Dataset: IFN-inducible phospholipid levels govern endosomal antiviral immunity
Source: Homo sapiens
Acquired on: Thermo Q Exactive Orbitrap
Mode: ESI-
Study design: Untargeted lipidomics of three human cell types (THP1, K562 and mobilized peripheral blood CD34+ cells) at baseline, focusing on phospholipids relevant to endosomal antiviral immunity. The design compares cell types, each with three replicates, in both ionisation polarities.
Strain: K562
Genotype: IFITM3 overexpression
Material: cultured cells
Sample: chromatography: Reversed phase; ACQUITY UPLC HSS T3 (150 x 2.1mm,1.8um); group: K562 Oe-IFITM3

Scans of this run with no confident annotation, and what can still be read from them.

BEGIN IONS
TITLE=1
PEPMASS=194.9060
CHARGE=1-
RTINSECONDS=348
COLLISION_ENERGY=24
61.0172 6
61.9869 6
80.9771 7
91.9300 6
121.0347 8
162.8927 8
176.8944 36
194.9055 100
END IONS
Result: Likely inorganic or metal-containing ion.

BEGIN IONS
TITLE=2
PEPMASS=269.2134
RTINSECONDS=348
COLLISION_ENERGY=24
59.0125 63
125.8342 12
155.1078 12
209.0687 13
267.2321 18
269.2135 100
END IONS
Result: Ion formula probably C16H29O3-. A better scan would help confirm this. The spectrum may be mixed.
Annotated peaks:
59.0125 C2H3O2-
155.1078 C9H15O2- loss of C7H14O
269.2135 precursor

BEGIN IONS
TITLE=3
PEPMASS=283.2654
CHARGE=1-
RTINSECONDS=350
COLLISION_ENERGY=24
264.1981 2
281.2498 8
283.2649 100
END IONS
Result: Likely formula C18H36O2 ([M-H]-, ion C18H35O2-).
